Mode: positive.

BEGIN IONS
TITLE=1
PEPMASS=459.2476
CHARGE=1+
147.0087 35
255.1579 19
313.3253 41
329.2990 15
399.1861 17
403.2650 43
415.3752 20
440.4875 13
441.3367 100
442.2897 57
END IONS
Ion formula probably C21H41NaO7P+. This scan alone may not settle the call. Retention time: 465 s.

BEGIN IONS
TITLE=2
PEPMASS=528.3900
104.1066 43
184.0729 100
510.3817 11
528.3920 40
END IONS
Neutral losses: H2O to 510.3817. Low-mass fragments fit 104.1066 C5H14NO+. Often a marker: 104.1066 (choline); isomers are possible. Formula candidates: C28H55N3O4P+ (94% of fragment height). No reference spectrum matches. Retention time: 466 s.

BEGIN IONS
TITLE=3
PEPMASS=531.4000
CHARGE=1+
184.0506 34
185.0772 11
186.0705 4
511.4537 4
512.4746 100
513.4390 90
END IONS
Ion formula probably C33H55O5+. This scan alone may not settle the call. Some main peaks are unassigned, so the spectrum may be mixed. Retention time: 467 s.

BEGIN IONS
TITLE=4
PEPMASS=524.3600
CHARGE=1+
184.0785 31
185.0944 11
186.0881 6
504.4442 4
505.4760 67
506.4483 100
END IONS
The ion is C26H53NO7P+. The selected precursor is its M+2 isotope peak. Retention time: 468 s.

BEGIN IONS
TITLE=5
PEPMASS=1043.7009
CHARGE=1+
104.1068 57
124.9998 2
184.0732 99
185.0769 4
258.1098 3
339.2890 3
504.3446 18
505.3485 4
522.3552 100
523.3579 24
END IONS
The ion is C52H105N2O14P2+. Likely class: Glycerophospholipids. Retention time: 469 s.
Annotated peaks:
104.1068 C5H14NO+
184.0732 C5H15NO4P+

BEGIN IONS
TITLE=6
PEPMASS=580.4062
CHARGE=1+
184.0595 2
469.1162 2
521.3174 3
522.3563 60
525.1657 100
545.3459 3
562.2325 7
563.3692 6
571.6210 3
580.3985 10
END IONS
Ion formula probably C28H59N3O7P+. This scan alone may not settle the call. Some main peaks are unassigned, so the spectrum may be mixed. Retention time: 472 s.

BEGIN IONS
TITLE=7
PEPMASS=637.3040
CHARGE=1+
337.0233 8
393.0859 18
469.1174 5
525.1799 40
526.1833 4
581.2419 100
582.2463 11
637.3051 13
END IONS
Ion formula probably C33H51O8P2+. Retention time: 475 s.
Annotated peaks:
337.0233 C11H15O8P2+
393.0859 C15H23O8P2+
469.1174 C21H27O8P2+
525.1799 C25H35O8P2+
581.2419 C29H43O8P2+ (loss of C4H8)
637.3051 C33H51O8P2+ (precursor)
Ranked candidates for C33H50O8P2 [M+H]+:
CC(C)(C)c1ccc(OP2(=O)OCC3(CO2)COP(=O)(Oc2ccc(C(C)(C)C)cc2C(C)(C)C)OC3)c(C(C)(C)C)c1: 0.47
not listed: 0.53

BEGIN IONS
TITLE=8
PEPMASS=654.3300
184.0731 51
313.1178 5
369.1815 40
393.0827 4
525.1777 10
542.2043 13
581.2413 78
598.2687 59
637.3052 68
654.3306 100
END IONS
Ion formula probably C33H54NO8P2+. This scan alone may not settle the call. Retention time: 475 s.
Annotated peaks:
184.0731 C5H15NO4P+
369.1815 C19H30O5P+
525.1777 C25H35O8P2+
542.2043 C25H38NO8P2+
581.2413 C29H43O8P2+ (loss of C4H11N)
598.2687 C29H46NO8P2+ (loss of C4H8)
637.3052 C33H51O8P2+ (loss of NH3)
654.3306 C33H54NO8P2+ (precursor)

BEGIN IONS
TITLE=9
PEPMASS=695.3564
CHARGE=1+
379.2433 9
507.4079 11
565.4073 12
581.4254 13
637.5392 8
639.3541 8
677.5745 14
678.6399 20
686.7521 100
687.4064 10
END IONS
Ion formula probably C35H57N2O8P2+. Another ion of the same compound would help confirm this. Some main peaks are unassigned, so the spectrum may be mixed. Retention time: 477 s.

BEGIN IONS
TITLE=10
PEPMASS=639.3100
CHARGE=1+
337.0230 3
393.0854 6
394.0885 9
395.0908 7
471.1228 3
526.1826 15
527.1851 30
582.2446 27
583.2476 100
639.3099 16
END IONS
Neutral losses: C4H8 to 583.2476. Formula candidates: C31H47N2O12+ (67% of fragment height). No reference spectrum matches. Retention time: 477 s.

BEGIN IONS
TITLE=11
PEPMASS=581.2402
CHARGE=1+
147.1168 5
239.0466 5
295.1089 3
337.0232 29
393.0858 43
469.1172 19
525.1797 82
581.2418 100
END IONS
Neutral losses: C4H8 to 525.1797. Low-mass fragments fit 147.1168 C11H15+. Formula candidates: C29H43O8P2+ (100% of fragment height); C23H42NaO15+ (97% of fragment height). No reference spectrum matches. Retention time: 479 s.

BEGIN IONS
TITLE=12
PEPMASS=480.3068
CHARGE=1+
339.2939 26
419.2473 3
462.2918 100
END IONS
The ion is C23H47NO7P+. Retention time: 482 s.

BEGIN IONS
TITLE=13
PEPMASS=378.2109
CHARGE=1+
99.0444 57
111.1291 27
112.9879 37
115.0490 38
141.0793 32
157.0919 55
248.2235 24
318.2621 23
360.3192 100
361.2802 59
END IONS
Low-mass fragments fit 99.0444 C5H7O2+. No confident formula. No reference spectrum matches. Retention time: 485 s.

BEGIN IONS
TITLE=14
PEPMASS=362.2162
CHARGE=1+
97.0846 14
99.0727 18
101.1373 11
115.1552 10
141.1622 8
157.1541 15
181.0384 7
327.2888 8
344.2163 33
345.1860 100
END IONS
The ion is C17H32NO7+. This scan alone may not settle the call. Retention time: 490 s.

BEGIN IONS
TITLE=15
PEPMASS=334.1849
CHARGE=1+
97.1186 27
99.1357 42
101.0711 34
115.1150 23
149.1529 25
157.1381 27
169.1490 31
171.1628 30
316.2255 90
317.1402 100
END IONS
Low-mass fragments fit 101.0711 C4H9N2O+. No confident formula. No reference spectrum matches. Retention time: 491 s.

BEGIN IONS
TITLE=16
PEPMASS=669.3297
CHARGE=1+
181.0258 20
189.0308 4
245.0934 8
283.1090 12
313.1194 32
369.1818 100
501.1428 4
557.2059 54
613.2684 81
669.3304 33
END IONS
Neutral losses: C4H8 to 613.2684. Formula candidates: C34H55O9P2+ (100% of fragment height). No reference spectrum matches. Retention time: 495 s.

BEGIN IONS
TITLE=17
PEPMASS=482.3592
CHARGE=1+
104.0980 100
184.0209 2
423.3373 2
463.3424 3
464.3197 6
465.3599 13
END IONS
Ion formula probably C24H53NO6P+. Some main peaks are unassigned, so the spectrum may be mixed. Retention time: 495 s.

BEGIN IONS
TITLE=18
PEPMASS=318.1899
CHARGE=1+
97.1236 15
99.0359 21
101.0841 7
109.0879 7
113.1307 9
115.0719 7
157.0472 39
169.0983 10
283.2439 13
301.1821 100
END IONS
The ion is C15H28NO6+. This scan alone may not settle the call. Some main peaks are unassigned, so the spectrum may be mixed. Retention time: 509 s.

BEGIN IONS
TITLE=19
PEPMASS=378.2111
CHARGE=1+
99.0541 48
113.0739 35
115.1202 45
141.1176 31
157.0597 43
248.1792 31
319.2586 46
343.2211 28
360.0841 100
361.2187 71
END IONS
Ion formula probably C17H32NO8+. This scan alone may not settle the call. Retention time: 511 s.

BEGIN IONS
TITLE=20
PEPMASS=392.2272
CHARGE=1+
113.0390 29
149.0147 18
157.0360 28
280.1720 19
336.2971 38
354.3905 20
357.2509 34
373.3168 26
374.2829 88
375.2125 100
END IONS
Ion formula probably C18H34NO8+. This scan alone may not settle the call. Retention time: 518 s.

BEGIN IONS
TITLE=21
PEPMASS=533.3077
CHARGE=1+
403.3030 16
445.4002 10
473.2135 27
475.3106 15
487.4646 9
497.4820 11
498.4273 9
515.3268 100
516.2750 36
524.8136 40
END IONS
Ion formula probably C28H46NaO8+. This scan alone may not settle the call. Retention time: 527 s.

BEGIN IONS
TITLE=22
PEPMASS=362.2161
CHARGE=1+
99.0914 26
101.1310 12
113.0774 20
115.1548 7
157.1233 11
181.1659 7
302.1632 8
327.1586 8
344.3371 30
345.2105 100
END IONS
The ion is C17H32NO7+. This scan alone may not settle the call. Retention time: 529 s.

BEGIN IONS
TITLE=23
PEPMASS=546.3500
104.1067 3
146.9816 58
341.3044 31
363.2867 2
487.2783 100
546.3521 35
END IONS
Probably LPC 18:0, C26H54NO7P, as [M+Na]+. Retention time: 530 s.
Annotated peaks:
146.9816 C2H5NaO4P+
341.3044 C21H41O3+
487.2783 C23H45NaO7P+ (loss of C3H9N)
546.3521 C26H54NNaO7P+ (precursor)

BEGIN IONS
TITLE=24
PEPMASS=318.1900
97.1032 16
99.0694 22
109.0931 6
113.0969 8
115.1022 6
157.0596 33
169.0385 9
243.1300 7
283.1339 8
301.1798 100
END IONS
The ion is C15H28NO6+. This scan alone may not settle the call. Some main peaks are unassigned, so the spectrum may be mixed. Retention time: 534 s.

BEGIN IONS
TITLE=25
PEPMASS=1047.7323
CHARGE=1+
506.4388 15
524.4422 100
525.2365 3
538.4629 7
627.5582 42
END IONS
The ion is C52H109N2O14P2+. This scan alone may not settle the call. Some main peaks are unassigned, so the spectrum may be mixed. Retention time: 550 s.

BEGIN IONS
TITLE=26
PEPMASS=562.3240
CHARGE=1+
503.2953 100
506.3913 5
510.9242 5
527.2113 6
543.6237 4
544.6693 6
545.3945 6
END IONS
Ion formula probably C26H54KNO7P+. This scan alone may not settle the call. Some main peaks are unassigned, so the spectrum may be mixed. Retention time: 555 s.

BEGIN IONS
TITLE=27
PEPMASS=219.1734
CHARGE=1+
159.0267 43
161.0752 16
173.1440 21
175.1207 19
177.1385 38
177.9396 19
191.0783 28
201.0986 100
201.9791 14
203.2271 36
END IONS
The ion is C15H23O+. This scan alone may not settle the call. Retention time: 561 s.

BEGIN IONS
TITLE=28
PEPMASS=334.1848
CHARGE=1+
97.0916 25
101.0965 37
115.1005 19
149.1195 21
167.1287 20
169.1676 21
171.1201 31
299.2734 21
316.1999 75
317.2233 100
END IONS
Low-mass fragments fit 167.1287 C8H15N4+, 101.0965 C6H13O+. No confident formula. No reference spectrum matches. Retention time: 561 s.

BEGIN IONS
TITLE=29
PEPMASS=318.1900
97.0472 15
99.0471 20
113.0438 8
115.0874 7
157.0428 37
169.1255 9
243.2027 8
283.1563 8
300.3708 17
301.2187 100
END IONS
The ion is C15H28NO6+. This scan alone may not settle the call. Some main peaks are unassigned, so the spectrum may be mixed. Retention time: 565 s.

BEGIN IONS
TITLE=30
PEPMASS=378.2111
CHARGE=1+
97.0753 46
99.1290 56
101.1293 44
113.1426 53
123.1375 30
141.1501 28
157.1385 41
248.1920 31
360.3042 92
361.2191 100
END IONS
Low-mass fragments fit 97.0753 C5H9N2+. No confident formula. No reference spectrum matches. Retention time: 573 s.

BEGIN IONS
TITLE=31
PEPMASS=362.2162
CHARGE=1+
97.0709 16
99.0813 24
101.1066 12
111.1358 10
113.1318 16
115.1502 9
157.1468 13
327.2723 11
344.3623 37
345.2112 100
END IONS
The ion is C17H32NO7+. This scan alone may not settle the call. Retention time: 576 s.

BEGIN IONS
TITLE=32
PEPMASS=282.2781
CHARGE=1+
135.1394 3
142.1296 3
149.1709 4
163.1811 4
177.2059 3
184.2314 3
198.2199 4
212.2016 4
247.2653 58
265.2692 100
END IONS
Ion formula probably C18H36NO+. This scan alone may not settle the call. Some main peaks are unassigned, so the spectrum may be mixed. Retention time: 577 s.

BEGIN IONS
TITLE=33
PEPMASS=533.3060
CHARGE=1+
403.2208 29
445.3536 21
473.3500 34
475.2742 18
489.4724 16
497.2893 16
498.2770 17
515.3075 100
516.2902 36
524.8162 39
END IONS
Ion formula probably C28H46NaO8+. This scan alone may not settle the call. Retention time: 580 s.

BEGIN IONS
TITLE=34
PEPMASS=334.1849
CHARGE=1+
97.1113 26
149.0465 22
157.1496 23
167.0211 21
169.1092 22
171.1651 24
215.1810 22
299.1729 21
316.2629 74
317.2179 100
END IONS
The ion is C15H28NO7+. This scan alone may not settle the call. Retention time: 584 s.

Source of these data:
Sample origin: Homo sapiens
Mass spectrometer: LTQ Velos ETD
Sample: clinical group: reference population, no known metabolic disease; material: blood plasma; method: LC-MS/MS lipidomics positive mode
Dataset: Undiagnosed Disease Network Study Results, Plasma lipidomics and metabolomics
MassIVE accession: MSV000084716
